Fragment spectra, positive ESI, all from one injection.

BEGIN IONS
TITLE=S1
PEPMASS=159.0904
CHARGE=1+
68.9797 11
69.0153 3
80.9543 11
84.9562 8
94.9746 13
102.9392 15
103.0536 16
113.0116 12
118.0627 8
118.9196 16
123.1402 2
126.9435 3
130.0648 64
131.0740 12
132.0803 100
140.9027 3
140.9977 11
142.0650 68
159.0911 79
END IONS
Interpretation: C10H11N2+; most likely C10H10N2 as [M+H]+. No structure assigned. A better scan would help confirm this. RT 330 s.
Peak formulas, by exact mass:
  103.0536 = C8H7+
  130.0648 = C9H8N+
  132.0803 = C9H10N+
  142.0650 = C10H8N+
  159.0911 = C10H11N2+ precursor
Possible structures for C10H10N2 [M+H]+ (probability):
  1,2,3,4-tetrahydropyrrolo[2,3-b]indole, c1ccc2c3c([nH]c2c1)NCC3 (13%)
  other (87%)

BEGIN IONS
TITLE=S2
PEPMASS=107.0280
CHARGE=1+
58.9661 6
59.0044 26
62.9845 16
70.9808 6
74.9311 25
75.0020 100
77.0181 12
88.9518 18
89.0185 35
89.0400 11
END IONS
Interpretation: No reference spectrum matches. No formula scored well. Neutral losses: H2O to 89.0185, CH2O to 77.0181, CH4O to 75.0020. RT 323 s.

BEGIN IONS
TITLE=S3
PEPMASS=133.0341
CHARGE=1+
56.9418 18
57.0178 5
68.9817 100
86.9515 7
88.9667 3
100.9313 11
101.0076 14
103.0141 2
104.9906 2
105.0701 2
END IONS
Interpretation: Probably not a sample metabolite as such: magnesium adduct ion, MgC3H9O4+. RT 327 s.

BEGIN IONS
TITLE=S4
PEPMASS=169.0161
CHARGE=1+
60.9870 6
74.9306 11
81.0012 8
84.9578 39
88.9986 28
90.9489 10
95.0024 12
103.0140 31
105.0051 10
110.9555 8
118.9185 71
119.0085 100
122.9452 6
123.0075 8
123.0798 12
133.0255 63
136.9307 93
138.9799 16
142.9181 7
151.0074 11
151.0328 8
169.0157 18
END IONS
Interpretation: Probably not a sample metabolite as such: calcium adduct ion, CaC3H12NO2Cl+. RT 325 s.

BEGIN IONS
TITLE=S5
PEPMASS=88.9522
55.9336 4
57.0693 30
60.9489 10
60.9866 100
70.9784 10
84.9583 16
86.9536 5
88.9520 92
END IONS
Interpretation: Likely inorganic or metal-containing ion. RT 330 s.

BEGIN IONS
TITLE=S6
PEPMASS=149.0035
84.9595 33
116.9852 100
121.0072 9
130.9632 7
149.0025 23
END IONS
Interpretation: Likely inorganic or metal-containing ion. RT 325 s.

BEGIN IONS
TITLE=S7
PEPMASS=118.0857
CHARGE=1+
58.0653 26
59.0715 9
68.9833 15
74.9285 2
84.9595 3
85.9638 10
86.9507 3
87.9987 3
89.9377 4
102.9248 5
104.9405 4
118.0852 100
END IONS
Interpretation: The ion is C5H12NO2+. RT 325 s.

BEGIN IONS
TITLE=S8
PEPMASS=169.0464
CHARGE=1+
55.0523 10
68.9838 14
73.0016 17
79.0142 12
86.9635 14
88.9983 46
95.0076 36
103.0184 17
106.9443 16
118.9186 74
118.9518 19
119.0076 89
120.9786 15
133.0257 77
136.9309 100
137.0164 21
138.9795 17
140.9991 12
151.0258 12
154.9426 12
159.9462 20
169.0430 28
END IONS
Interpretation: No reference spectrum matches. No formula scored well. Neutral losses: 2 H2O to 133.0257. RT 327 s.

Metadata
Organism: Mus musculus
Mass spectrometer: 6545 Q-TOF LC/MS
Health: ARDS
Material: bronchoalveolar lavage fluid
Extract: chloroform-methanol-water (1:3:1)
Treatment: ARDS, LPS
Latitude and longitude as deposited: 40.00 N, 83.02 W
Title: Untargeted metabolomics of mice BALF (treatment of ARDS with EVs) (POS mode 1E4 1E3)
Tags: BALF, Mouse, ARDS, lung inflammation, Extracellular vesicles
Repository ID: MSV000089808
